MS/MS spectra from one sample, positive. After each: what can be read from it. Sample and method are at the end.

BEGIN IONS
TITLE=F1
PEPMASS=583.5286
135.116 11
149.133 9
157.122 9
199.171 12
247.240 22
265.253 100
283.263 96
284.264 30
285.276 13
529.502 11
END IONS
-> Composition C36H71O5+; not identified further. This scan alone may not settle the call. RT 9.4 min.
Candidates for C36H70O5 [M+H]+, with the chance of each: 0.13 12-(12-hydroxyoctadecanoyloxy)octadecanoic acid, CCCCCCC(O)CCCCCCCCCCC(=O)OC(CCCCCC)CCCCCCCCCCC(=O)O | 0.09 12-(7-hydroxyoctadecanoyloxy)octadecanoic acid, CCCCCCCCCCCC(O)CCCCCC(=O)OC(CCCCCC)CCCCCCCCCCC(=O)O | 0.03 2-(2-hexadecanoyloxyethoxy)ethyl hexadecanoate, CCCCCCCCCCCCCCCC(=O)OCCOCCOC(=O)CCCCCCCCCCCCCCC | 0.75 none of these
Peaks: 149.133: C11H17+ | 157.122: C9H17O2+ | 265.253: C18H33O+ | 283.263: C18H35O2+

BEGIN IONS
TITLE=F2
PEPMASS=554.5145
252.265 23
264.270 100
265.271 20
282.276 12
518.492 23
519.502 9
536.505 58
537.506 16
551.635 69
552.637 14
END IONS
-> Ion C34H68NO4+, likely [M+H]+ of C34H67NO4; structure open. This scan alone may not settle the call. RT 9.4 min.
Peaks: 264.270: C18H34N+ | 518.492: C34H64NO2+ (2 H2O lost) | 536.505: C34H66NO3+ (H2O lost)

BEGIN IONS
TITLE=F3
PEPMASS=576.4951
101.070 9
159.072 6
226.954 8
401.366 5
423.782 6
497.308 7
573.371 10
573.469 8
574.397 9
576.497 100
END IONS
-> Best ion formula, uncertain: C34H67NNaO4+. This ion alone may not settle the call. RT 9.4 min.

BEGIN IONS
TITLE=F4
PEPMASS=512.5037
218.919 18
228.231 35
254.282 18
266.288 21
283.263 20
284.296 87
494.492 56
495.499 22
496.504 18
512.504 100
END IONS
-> Ion C32H66NO3+, likely [M+H]+ of C32H65NO3; structure open. RT 9.4 min.

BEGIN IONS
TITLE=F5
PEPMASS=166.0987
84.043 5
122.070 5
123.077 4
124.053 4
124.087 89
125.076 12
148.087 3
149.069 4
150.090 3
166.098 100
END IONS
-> Ion C8H12N3O+, likely [M+H]+ of C8H11N3O; structure open. This scan alone may not settle the call. RT 9.4 min.
Candidates for C8H11N3O [M+H]+, with the chance of each: 0.05 CC(=O)Nc1cnc(C)nc1C (in silico) | 0.05 N-(2,5-dimethylpyrimidin-4-yl)acetamide, CC(=O)Nc1nc(C)ncc1C (in silico) | 0.04 N-(4,6-dimethylpyrimidin-2-yl)acetamide, CC(=O)Nc1nc(C)cc(C)n1 | 0.04 1-(4,6-dimethyl-1,3,5-triazin-2-yl)propan-2-one, CC(=O)Cc1nc(C)nc(C)n1 | 0.82 none of these
Peaks: 124.087: C6H10N3+ (C2H2O lost) | 166.098: precursor

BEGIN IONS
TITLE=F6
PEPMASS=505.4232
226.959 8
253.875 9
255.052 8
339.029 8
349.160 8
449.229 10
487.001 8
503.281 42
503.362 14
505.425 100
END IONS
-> Best ion formula, uncertain: C30H58NaO4+. This ion alone may not settle the call. RT 9.4 min.

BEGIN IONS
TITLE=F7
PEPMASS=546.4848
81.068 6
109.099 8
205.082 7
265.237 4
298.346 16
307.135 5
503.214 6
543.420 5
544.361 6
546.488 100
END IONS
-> Best ion formula, uncertain: C33H65NNaO3+. This ion alone may not settle the call. RT 9.5 min.

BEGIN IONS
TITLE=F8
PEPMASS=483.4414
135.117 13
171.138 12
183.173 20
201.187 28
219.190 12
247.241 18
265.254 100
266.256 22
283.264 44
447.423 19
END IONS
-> [M+H]+ of C30H58O4; a weak lead is 12-dodecanoyloxyoctadecanoic acid, CCCCCCCCCCCC(=O)OC(CCCCCC)CCCCCCCCCCC(=O)O or something close to it. Class: Fatty Acyls. RT 9.5 min.
Candidates for C30H58O4 [M+H]+, with the chance of each: 0.10 FAHFA 30:0, CCCCCCCCCCCC(=O)OC(CCCCCCCCC)CCCCCCCC(=O)O | 0.10 12-dodecanoyloxyoctadecanoic acid, CCCCCCCCCCCC(=O)OC(CCCCCC)CCCCCCCCCCC(=O)O | 0.04 10-dodecanoyloxyoctadecanoic acid, CCCCCCCCCCCC(=O)OC(CCCCCCCC)CCCCCCCCC(=O)O | 0.76 none of these
Peaks: 135.117: C10H15+ | 171.138: C10H19O2+ | 247.241: C18H31+ | 265.254: C18H33O+ | 283.264: C18H35O2+ | 447.423: C30H55O2+ (2 H2O lost)

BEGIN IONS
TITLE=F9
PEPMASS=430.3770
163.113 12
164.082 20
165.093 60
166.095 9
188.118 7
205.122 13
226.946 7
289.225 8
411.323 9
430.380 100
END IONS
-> Best ion formula, uncertain: C29H49O2+. The selected precursor is its M+1 isotope peak. RT 9.5 min.

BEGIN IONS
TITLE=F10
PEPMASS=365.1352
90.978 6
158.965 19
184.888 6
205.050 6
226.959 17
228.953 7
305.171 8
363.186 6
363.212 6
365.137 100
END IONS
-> Best ion formula, uncertain: C20H22NaO5+. This scan alone may not settle the call. RT 9.5 min.

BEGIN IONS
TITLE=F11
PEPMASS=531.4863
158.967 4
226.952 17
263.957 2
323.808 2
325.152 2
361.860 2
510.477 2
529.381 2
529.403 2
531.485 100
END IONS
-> Composition C32H64N2NaO2+; not identified further. This ion alone may not settle the call. RT 9.6 min.

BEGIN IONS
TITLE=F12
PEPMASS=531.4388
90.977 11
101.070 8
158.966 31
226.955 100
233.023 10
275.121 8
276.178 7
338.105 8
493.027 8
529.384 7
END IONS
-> Best ion formula, uncertain: C32H60NaO4+. This ion alone may not settle the call. RT 9.6 min.

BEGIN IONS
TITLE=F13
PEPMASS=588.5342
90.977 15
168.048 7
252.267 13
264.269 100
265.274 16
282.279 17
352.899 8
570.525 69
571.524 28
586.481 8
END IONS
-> Composition C38H70NO3+; not identified further. This scan alone may not settle the call. RT 9.7 min.
Peaks: 264.269: C18H34N+ | 282.279: C18H36NO+ | 570.525: C38H68NO2+ (H2O lost)

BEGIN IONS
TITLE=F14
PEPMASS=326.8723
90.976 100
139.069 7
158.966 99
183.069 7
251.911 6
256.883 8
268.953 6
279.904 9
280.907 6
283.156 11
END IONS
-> Likely inorganic or metal-containing ion. This scan alone may not settle the call. RT 9.7 min.

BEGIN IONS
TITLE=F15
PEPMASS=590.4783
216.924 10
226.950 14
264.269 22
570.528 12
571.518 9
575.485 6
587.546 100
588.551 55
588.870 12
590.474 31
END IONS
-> Best ion formula, uncertain: C36H64NO5+. This scan alone may not settle the call. Some main peaks are unassigned, so the spectrum may be mixed. RT 9.7 min.

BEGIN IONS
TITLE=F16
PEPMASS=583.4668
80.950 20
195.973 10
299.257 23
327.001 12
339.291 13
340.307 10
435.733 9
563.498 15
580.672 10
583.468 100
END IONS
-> Best ion formula, uncertain: C36H64NaO4+. This ion alone may not settle the call. RT 9.7 min.

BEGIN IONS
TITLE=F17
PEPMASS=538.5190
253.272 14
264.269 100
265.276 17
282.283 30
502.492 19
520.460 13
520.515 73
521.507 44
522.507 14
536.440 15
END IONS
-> Ion C34H68NO3+, likely [M+H]+ of C34H67NO3; structure open. RT 9.7 min.

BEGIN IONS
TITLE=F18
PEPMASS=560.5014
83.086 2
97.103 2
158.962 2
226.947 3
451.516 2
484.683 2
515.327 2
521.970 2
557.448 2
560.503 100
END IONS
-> Best ion formula, uncertain: C36H66NO3+. This scan alone may not settle the call. RT 9.7 min.

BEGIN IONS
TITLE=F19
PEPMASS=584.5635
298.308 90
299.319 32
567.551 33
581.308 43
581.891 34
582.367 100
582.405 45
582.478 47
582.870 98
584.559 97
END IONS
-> Best ion formula, uncertain: C36H74NO4+. Some main peaks are unassigned, so the spectrum may be mixed. RT 9.8 min.

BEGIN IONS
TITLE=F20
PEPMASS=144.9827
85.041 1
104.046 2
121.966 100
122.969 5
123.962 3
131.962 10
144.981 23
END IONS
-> Likely inorganic or metal-containing ion. RT 9.8 min.

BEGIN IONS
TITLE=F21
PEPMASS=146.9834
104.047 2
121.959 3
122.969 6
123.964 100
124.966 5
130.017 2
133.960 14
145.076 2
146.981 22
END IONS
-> Likely inorganic or metal-containing ion. RT 9.8 min.

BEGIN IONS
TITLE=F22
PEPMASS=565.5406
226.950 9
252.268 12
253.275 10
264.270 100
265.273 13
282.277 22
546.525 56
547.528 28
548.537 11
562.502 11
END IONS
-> A weak lead: Cer 36:2;O2, C36H69NO3, [M+H]+. The selected precursor is its M+1 isotope peak. RT 9.8 min.

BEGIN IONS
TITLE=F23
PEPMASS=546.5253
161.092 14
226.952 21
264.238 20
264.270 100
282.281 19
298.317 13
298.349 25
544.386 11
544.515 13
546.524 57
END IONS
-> Composition C36H68NO2+; not identified further. RT 9.8 min.

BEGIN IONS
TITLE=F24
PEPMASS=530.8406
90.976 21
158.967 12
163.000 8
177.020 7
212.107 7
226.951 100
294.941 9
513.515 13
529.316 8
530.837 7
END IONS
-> Likely inorganic or metal-containing ion. This scan alone may not settle the call. RT 9.8 min.

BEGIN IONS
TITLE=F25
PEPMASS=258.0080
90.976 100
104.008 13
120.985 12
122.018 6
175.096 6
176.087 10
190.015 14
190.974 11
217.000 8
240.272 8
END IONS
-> Likely inorganic or metal-containing ion. RT 9.8 min.

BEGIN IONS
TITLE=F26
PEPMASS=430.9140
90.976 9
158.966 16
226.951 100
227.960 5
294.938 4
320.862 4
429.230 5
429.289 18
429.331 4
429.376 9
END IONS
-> Likely inorganic or metal-containing ion. RT 9.9 min.

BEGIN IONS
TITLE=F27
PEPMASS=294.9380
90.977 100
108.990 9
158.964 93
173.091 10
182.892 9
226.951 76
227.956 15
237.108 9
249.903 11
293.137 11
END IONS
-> Likely salt cluster ion: C4H4O8Na5+. This scan alone may not settle the call. RT 9.9 min.

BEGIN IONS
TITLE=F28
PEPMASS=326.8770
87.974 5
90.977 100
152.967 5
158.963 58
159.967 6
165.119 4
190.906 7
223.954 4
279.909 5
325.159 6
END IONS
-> Likely inorganic or metal-containing ion. RT 9.9 min.

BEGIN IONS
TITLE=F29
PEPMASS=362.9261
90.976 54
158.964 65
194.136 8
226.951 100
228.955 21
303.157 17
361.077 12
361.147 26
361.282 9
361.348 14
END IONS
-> Likely inorganic or metal-containing ion. RT 9.9 min.

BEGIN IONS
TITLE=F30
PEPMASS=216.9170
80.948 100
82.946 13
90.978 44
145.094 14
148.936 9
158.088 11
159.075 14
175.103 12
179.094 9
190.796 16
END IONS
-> Likely inorganic or metal-containing ion. This scan alone may not settle the call. RT 9.9 min.

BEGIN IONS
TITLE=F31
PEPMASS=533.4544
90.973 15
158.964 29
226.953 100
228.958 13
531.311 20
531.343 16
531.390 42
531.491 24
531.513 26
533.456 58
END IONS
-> Composition C32H62NaO4+; not identified further. This ion alone may not settle the call. Some main peaks are unassigned, so the spectrum may be mixed. RT 10.0 min.

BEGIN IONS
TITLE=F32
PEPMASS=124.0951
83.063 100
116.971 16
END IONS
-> Best ion formula, uncertain: C7H11N2+. The selected precursor is its M+1 isotope peak. RT 10.0 min.

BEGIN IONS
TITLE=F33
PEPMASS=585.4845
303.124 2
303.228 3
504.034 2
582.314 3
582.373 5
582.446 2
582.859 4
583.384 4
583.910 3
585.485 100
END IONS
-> Best ion formula, uncertain: C36H66NaO4+. This scan alone may not settle the call. RT 10.1 min.

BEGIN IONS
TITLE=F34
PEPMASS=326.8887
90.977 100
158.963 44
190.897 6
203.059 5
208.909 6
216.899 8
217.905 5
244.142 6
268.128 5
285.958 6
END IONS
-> Likely inorganic or metal-containing ion. RT 10.1 min.

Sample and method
Sample origin: Homo sapiens
Acquired on: impact
Clinical group: healthy
Extract: ethanol-water (9:1)
Method: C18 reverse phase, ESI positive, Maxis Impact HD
Material: feces
Time: day 6
Data set: Malawi Legume Study
MassIVE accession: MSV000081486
